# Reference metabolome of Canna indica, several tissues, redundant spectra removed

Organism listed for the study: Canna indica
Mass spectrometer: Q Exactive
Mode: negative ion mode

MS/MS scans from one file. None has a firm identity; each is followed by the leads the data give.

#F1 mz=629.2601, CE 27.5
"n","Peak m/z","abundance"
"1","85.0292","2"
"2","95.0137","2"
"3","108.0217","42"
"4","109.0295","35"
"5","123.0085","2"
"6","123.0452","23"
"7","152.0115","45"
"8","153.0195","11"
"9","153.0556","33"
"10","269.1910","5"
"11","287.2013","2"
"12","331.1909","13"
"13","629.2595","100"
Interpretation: Best ion formula, uncertain: C33H41O12-. Confidence 0.63.
Peaks:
85.0292 C4H5O2-
95.0137 C5H3O2-
108.0217 C6H4O2-•
109.0295 C6H5O2-
123.0452 C7H7O2-
152.0115 C7H4O4-•
153.0195 C7H5O4-
153.0556 C8H9O3-
629.2595 precursor

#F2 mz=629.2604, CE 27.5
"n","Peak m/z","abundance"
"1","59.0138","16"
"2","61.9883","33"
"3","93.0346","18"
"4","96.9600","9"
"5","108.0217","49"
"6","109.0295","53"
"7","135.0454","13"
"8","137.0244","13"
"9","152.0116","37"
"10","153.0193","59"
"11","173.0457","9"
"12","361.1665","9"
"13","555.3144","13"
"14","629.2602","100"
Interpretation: Best ion formula, uncertain: C33H41O12-. Confidence 0.81.
Peaks:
59.0138 C2H3O2-
93.0346 C6H5O-
108.0217 C6H4O2-•
109.0295 C6H5O2-
135.0454 C8H7O2-
137.0244 C7H5O3-
152.0116 C7H4O4-•
153.0193 C7H5O4-
173.0457 C7H9O5-
361.1665 C20H25O6-
629.2602 precursor

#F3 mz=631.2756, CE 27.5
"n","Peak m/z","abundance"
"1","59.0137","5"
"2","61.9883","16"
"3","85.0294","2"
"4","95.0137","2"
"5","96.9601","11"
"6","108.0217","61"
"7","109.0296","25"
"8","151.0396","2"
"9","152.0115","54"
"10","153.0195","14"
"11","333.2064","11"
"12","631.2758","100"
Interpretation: Fragments with one fitting formula: 109.0296 C6H5O2-, 59.0137 C2H3O2-. No formula scored well. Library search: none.

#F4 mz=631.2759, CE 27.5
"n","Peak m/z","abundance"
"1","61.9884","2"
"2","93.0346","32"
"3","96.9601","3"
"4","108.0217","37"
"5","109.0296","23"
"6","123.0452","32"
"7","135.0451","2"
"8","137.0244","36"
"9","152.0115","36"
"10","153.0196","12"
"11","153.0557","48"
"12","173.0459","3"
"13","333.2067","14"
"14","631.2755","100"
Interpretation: Fragments with one fitting formula: 137.0244 C7H5O3-, 123.0452 C7H7O2-, 109.0296 C6H5O2-, 93.0346 C6H5O-. Commonly read as 137.0244 (hydroxybenzoate), 93.0346 (phenolate), though other structures fit. No formula scored well. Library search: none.

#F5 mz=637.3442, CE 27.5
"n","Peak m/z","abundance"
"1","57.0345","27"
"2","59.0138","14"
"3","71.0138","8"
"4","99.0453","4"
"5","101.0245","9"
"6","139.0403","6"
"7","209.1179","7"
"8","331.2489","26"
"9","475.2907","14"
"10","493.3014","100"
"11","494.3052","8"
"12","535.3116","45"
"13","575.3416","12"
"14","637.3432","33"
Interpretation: Ion C30H53O14-, likely [M-H]- of C30H54O14; structure open.

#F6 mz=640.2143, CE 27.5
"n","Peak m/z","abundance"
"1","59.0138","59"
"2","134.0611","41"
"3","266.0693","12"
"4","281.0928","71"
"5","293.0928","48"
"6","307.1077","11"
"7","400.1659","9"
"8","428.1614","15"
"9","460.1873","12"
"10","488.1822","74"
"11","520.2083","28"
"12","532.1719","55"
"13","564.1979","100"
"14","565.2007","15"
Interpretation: Fragments with one fitting formula: 134.0611 C8H8NO-, 59.0138 C2H3O2-. No formula scored well. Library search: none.

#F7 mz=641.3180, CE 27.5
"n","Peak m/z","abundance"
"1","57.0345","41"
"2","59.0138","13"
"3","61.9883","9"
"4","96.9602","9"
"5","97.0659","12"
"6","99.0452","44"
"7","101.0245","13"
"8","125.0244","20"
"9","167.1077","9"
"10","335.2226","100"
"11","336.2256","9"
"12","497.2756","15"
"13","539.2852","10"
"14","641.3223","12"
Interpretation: Ion C32H49O13-, likely [M-H]- of C32H50O13; structure open. Confidence 0.96.
Peaks:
57.0345 C3H5O-
59.0138 C2H3O2-
97.0659 C6H9O-
99.0452 C5H7O2-
101.0245 C4H5O3-
125.0244 C6H5O3-
167.1077 C10H15O2-
641.3223 precursor

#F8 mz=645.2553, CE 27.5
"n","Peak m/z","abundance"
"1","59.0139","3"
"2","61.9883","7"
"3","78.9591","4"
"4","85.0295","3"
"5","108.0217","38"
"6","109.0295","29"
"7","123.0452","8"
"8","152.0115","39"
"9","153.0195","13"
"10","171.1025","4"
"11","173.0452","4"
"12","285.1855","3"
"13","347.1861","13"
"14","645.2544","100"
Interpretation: Fragments with one fitting formula: 123.0452 C7H7O2-, 109.0295 C6H5O2-, 85.0295 C4H5O2-, 59.0139 C2H3O2-. No formula scored well. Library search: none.

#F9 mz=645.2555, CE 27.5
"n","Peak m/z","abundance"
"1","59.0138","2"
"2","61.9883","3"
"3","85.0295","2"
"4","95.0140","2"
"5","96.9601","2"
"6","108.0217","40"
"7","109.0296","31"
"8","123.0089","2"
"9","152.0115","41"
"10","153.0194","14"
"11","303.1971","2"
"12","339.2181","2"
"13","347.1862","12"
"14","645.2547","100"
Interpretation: Fragments with one fitting formula: 109.0296 C6H5O2-, 95.0140 C5H3O2-, 85.0295 C4H5O2-. No formula scored well. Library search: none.

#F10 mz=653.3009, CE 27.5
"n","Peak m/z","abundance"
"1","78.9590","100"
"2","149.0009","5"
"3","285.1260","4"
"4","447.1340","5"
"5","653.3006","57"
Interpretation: Best ion formula, uncertain: C33H51O9P2-. Confidence 0.64.
Peaks:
78.9590 O3P-
149.0009 C4H6O4P-
653.3006 precursor

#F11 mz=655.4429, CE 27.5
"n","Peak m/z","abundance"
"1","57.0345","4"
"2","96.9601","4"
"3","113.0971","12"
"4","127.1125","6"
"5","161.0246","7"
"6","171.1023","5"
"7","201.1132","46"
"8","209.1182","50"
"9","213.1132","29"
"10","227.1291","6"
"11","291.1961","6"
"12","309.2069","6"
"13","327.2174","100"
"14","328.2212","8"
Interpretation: The ion is C36H63O10-. Confidence 0.99.
Peaks:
57.0345 C3H5O-
113.0971 C7H13O-
127.1125 C8H15O-
161.0246 C9H5O3-
171.1023 C9H15O3-
201.1132 C10H17O4-
209.1182 C12H17O3-
213.1132 C11H17O4-
227.1291 C12H19O4-

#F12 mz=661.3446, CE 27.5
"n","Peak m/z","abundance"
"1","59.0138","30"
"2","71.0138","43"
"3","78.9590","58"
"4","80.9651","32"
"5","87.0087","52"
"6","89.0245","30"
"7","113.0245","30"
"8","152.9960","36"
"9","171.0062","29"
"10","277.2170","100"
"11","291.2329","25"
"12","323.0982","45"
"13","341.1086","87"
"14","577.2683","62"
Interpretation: Ion C32H53O14-, likely [M+CH3COO]- of C30H50O12; structure open.

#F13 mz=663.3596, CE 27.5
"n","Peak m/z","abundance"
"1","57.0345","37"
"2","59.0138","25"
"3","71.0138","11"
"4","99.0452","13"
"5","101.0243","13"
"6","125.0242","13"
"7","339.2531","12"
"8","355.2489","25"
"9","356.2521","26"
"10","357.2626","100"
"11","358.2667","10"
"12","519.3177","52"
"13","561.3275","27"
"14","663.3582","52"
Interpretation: Best ion formula, uncertain: C32H55O14-. Confidence 0.82.
Peaks:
57.0345 C3H5O-
59.0138 C2H3O2-
71.0138 C3H3O2-
99.0452 C5H7O2-
101.0243 C4H5O3-
125.0242 C6H5O3-
356.2521 C27H32-•
519.3177 C26H47O10-
663.3582 precursor

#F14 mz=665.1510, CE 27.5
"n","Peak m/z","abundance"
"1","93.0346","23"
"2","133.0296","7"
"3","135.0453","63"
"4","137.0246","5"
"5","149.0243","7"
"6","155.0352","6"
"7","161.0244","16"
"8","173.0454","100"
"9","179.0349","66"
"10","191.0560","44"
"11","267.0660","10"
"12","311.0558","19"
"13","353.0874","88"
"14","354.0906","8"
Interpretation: [M-H]- of C33H30O15; a weak lead is O=C1C=CC(O)(CC(=O)OC2C(OC(=O)C=Cc3ccc(O)c(O)c3)CC(O)(C(=O)O)CC2OC(=O)C=Cc2ccc(O)c(O)c2)C=C1 or something close to it. Confidence 0.52.
Peaks:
93.0346 C6H5O-
133.0296 C8H5O2-
135.0453 C8H7O2-
137.0246 C7H5O3-
149.0243 C8H5O3-
155.0352 C7H7O4-
161.0244 C9H5O3-
173.0454 C7H9O5-
179.0349 C9H7O4-
191.0560 C7H11O6-
Possible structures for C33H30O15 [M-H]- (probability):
O=C1C=CC(O)(CC(=O)OC2C(OC(=O)C=Cc3ccc(O)c(O)c3)CC(O)(C(=O)O)CC2OC(=O)C=Cc2ccc(O)c(O)c2)C=C1, p=35%
not listed, p=65%

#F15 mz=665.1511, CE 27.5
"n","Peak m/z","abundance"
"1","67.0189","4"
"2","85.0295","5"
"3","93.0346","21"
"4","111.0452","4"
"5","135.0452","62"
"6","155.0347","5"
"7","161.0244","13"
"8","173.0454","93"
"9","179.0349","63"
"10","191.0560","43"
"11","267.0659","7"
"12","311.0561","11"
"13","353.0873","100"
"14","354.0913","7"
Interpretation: The ion is C33H29O15-. Confidence 1.00.
Peaks:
67.0189 C4H3O-
85.0295 C4H5O2-
93.0346 C6H5O-
111.0452 C6H7O2-
135.0452 C8H7O2-
155.0347 C7H7O4-
161.0244 C9H5O3-
173.0454 C7H9O5-
179.0349 C9H7O4-
191.0560 C7H11O6-
